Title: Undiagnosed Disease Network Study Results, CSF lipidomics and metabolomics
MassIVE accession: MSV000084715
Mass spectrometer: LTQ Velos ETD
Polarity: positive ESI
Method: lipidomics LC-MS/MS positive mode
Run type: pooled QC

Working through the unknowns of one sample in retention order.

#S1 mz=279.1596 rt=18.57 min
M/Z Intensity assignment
149.0239 999 C8H5O3+
279.1565 46
123.0809 20
186.8533 15
216.0974 15
Assignment: Tentatively Dibutyl phthalate, CCCCOC(=O)c1ccccc1C(=O)OCCCC or a related isomer (C16H22O4, [M+H]+). Likely class: Benzene and substituted derivatives.
Chance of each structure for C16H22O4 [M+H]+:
- Dibutyl phthalate, CCCCOC(=O)c1ccccc1C(=O)OCCCC (0.36)
- Diisobutyl phthalate, CC(C)COC(=O)c1ccccc1C(=O)OCC(C)C (0.06)
- Octyl hydrogen phthalate, CCCCCCCCOC(=O)c1ccccc1C(=O)O (0.06)
- not listed (0.52)

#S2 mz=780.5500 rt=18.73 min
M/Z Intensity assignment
597.4882 999
146.9825 728 C2H5NaO4P+
721.4814 542 C39H71NaO8P+ loss of C3H9N
575.5065 346 C37H67O4+
598.4911 317
780.5552 298 C42H80NNaO8P+ precursor
722.4847 194
576.5098 109
184.0743 70
465.2397 41 C23H39NaO6P+
Assignment: Tentatively the lipid PC 34:2 (C42H80NO8P, [M+Na]+).

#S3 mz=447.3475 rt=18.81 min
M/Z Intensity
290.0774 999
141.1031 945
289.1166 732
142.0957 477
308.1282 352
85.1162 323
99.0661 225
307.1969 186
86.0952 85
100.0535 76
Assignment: Best ion formula, uncertain: C28H47O4+. Some main peaks are unassigned, so the spectrum may be mixed.

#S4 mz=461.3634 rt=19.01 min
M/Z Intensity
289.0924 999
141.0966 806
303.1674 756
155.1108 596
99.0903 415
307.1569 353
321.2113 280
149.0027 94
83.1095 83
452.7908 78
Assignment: Composition C29H49O4+; not identified further. A better scan would help confirm this. Some main peaks are unassigned, so the spectrum may be mixed.

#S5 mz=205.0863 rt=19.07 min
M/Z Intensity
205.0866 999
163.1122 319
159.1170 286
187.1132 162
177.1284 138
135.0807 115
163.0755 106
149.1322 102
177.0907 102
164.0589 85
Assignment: Best ion formula, uncertain: C12H13O3+. A better scan would help confirm this.

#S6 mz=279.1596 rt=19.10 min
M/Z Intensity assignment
149.0239 999 C8H5O3+
279.1564 61
159.1194 17
233.9516 15
261.2127 14
102.0599 13
Assignment: Likely formula C16H22O4 ([M+H]+, ion C16H23O4+). Likely class: Benzene and substituted derivatives.
Chance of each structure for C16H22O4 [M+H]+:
- Dibutyl phthalate, CCCCOC(=O)c1ccccc1C(=O)OCCCC (0.30)
- Octyl hydrogen phthalate, CCCCCCCCOC(=O)c1ccccc1C(=O)O (0.07)
- Diisobutyl phthalate, CC(C)COC(=O)c1ccccc1C(=O)OCC(C)C (0.07)
- not listed (0.56)

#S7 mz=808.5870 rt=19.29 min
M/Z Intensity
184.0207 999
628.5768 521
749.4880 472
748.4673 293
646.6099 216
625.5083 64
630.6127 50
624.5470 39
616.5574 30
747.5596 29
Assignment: Best ion formula, uncertain: C46H83NO8P+.

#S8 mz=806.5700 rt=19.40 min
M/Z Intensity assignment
623.5024 999
747.4963 454 C41H73NaO8P+ loss of C3H9N
146.9824 443 C2H5NaO4P+
601.5213 267 C39H69O4+
806.5697 230 C44H82NNaO8P+ precursor
491.2551 32
184.0741 29
441.2392 10
Assignment: Best ion formula, uncertain: C44H82NNaO8P+. A better scan would help confirm this.

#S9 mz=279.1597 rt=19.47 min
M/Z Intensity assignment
149.0238 999 C8H5O3+
279.1566 67 C16H23O4+ precursor
137.0974 17
224.0410 15
152.0532 15
151.9872 14
225.9613 13
Assignment: Tentatively Dibutyl phthalate, CCCCOC(=O)c1ccccc1C(=O)OCCCC or a related isomer (C16H22O4, [M+H]+). Likely class: Benzene and substituted derivatives.
Chance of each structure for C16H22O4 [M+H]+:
- Dibutyl phthalate, CCCCOC(=O)c1ccccc1C(=O)OCCCC (0.52)
- Diisobutyl phthalate, CC(C)COC(=O)c1ccccc1C(=O)OCC(C)C (0.05)
- Octyl hydrogen phthalate, CCCCCCCCOC(=O)c1ccccc1C(=O)O (0.04)
- not listed (0.39)

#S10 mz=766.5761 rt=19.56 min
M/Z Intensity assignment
184.0170 999 C7H7NO3P+
586.6132 579
264.2176 260 C13H30NO4+
766.5753 232 C44H81NO7P+ precursor
604.5881 223
749.5242 164
707.5142 96
526.3516 92
625.5485 85
706.4734 65
Assignment: Best ion formula, uncertain: C44H81NO7P+.

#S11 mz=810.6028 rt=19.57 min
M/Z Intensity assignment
184.0399 999 C11H6NO2+
792.7061 136
630.6788 123
793.6862 97
629.7656 72
751.6025 58 C45H84O6P+ loss of CHNO2
648.6579 47
647.7686 31
522.4025 24
628.7427 19
Assignment: Likely the lipid PC 38:4 (C46H84NO8P, [M+H]+). A better scan would help confirm this.

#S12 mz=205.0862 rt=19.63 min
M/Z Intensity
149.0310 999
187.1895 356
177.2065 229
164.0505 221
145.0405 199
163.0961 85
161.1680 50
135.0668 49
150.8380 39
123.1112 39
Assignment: Best ion formula, uncertain: C12H13O3+. A better scan would help confirm this. Some main peaks are unassigned, so the spectrum may be mixed.

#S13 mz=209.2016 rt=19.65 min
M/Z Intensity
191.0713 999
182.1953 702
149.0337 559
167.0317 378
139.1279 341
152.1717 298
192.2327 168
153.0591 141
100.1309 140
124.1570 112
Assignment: Composition C13H25N2+; not identified further. A better scan would help confirm this. Some main peaks are unassigned, so the spectrum may be mixed.

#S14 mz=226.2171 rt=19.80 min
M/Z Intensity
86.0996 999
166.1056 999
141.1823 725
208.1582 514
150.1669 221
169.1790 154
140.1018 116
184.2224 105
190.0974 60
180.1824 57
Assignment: Best ion formula, uncertain: C14H28NO+. A better scan would help confirm this. Some main peaks are unassigned, so the spectrum may be mixed.

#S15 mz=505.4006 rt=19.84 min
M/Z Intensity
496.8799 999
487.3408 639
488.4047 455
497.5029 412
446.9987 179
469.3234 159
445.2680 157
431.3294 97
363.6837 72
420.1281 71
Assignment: Best ion formula, uncertain: C30H53N2O4+. A better scan would help confirm this. Some main peaks are unassigned, so the spectrum may be mixed.

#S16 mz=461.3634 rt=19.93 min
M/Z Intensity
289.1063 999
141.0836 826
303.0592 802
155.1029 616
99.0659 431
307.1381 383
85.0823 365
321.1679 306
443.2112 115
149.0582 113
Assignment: Composition C29H49O4+; not identified further. A better scan would help confirm this. Some main peaks are unassigned, so the spectrum may be mixed.

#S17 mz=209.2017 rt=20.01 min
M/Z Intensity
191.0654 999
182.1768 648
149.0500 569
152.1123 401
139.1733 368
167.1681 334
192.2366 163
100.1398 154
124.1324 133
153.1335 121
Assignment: Composition C13H25N2+; not identified further. A better scan would help confirm this.

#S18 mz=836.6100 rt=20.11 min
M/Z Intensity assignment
184.0453 999 C4H10NO7+
185.0614 154
580.3203 116
478.3540 90
479.4721 67
579.2706 59
186.0722 36
798.6100 33
776.7017 28
754.7930 21
Assignment: Best ion formula, uncertain: C44H86NO13+. A better scan would help confirm this.

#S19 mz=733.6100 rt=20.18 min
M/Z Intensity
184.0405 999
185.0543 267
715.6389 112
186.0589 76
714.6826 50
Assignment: Best ion formula, uncertain: C42H86O7P+. A better scan would help confirm this. Some main peaks are unassigned, so the spectrum may be mixed.

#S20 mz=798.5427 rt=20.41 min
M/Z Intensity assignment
184.0739 999
162.9561 689 C2H5KO4P+
739.4666 362
577.5208 140 C37H69O4+
518.2930 30
125.0001 29
504.3451 13
459.2178 11
Assignment: Likely formula C42H82NO8P ([M+K]+, ion C42H82KNO8P+).

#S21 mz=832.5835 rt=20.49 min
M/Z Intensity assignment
649.5183 999
146.9823 366 C2H5NaO4P+
773.5123 166 C43H75NaO8P+ loss of C3H9N
627.5372 150 C41H71O4+
341.3061 73 C21H41O3+
832.5861 47 C46H84NNaO8P+ precursor
489.2395 44 C25H39NaO6P+
469.2706 16
650.5340 11
203.1803 11
Assignment: Tentatively the lipid PC 38:4 (C46H84NO8P, [M+Na]+).

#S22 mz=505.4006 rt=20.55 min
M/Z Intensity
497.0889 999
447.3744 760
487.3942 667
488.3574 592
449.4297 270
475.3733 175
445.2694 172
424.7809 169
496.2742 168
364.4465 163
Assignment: Best ion formula, uncertain: C30H53N2O4+. A better scan would help confirm this.

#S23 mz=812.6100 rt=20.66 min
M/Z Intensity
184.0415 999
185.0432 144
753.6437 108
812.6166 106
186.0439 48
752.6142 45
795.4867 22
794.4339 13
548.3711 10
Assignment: Best ion formula, uncertain: C46H85NO8P+. What was isolated is the M+2 isotope of that ion.

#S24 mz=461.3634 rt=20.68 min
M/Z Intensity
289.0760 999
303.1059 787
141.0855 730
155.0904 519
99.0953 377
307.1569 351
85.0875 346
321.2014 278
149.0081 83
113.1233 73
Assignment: Composition C29H49O4+; not identified further. A better scan would help confirm this. Some main peaks are unassigned, so the spectrum may be mixed.

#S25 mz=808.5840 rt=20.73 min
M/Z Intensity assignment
625.5192 999
146.9823 930 C2H5NaO4P+
603.5374 486 C39H71O4+
749.5122 257 C41H75NaO8P+ loss of C3H9N
808.5856 91 C44H84NNaO8P+ precursor
465.2393 64 C23H39NaO6P+
626.5223 50
184.0741 37
604.5399 28
469.2706 21
Assignment: Composition C44H84NNaO8P+; not identified further.

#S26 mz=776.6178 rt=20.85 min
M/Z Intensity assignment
522.3338 999
744.6136 517
390.2296 350
184.0075 320
776.6150 259 C43H87NO8P+ precursor
758.6083 98 C43H85NO7P+ loss of H2O
387.2543 95 C24H35O4+
237.0952 64
184.9695 62
652.6418 57
Assignment: Best ion formula, uncertain: C43H87NO8P+.

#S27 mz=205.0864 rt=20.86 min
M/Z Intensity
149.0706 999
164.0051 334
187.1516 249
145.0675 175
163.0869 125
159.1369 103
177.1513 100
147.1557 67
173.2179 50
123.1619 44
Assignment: Best ion formula, uncertain: C12H13O3+. A better scan would help confirm this. Some main peaks are unassigned, so the spectrum may be mixed.

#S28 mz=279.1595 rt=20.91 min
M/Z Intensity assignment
149.0238 999 C8H5O3+
279.1583 71 C16H23O4+ precursor
199.0941 16
192.7986 15
145.9650 14
149.1375 14
211.1200 14
274.2220 13
102.9128 13
Assignment: Likely formula C16H22O4 ([M+H]+, ion C16H23O4+).
Chance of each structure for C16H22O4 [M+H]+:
- Diisobutyl phthalate, CC(C)COC(=O)c1ccccc1C(=O)OCC(C)C (0.30)
- Dibutyl phthalate, CCCCOC(=O)c1ccccc1C(=O)OCCCC (0.08)
- Octyl hydrogen phthalate, CCCCCCCCOC(=O)c1ccccc1C(=O)O (0.07)
- not listed (0.55)

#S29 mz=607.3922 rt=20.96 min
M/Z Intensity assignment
495.2676 999 C30H40O4P+
551.3301 259 C34H48O4P+ loss of C4H8
439.2050 244 C26H32O4P+
383.1422 26
607.3937 22 C38H56O4P+ precursor
Assignment: Likely formula C38H55O4P ([M+H]+, ion C38H56O4P+).
Chance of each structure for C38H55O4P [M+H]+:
- CC(C)(C)c1ccc(OP(=O)(Oc2ccc(C(C)(C)C)cc2C(C)(C)C)Oc2ccc(C(C)(C)C)cc2C(C)(C)C)cc1 (in silico) (0.16)
- (2-tert-butylphenyl) bis(2,4-ditert-butylphenyl) phosphate, CC(C)(C)c1ccc(OP(=O)(Oc2ccccc2C(C)(C)C)Oc2ccc(C(C)(C)C)cc2C(C)(C)C)c(C(C)(C)C)c1 (0.04)
- not listed (0.80)

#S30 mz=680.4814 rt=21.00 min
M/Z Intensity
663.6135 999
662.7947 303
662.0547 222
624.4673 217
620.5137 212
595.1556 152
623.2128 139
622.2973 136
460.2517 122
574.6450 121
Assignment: Best ion formula, uncertain: C42H67NO4P+. Another ion of the same compound would help confirm this.

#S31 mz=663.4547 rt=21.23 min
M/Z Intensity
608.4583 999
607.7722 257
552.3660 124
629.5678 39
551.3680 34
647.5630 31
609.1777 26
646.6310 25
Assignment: Composition C42H64O4P+; not identified further. A better scan would help confirm this. Some main peaks are unassigned, so the spectrum may be mixed.

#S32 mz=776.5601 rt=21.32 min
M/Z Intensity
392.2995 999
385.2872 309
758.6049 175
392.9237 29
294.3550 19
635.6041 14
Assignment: Best ion formula, uncertain: C45H79NO7P+. A better scan would help confirm this.

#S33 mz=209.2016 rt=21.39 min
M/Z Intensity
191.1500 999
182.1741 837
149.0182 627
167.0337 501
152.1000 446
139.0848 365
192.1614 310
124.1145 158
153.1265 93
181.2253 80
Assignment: Composition C13H25N2+; not identified further. A better scan would help confirm this.

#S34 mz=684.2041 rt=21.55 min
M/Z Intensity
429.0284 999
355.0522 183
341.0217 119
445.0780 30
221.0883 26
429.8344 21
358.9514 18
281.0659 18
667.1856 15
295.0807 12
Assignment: Likely siloxane background ion. A better scan would help confirm this.
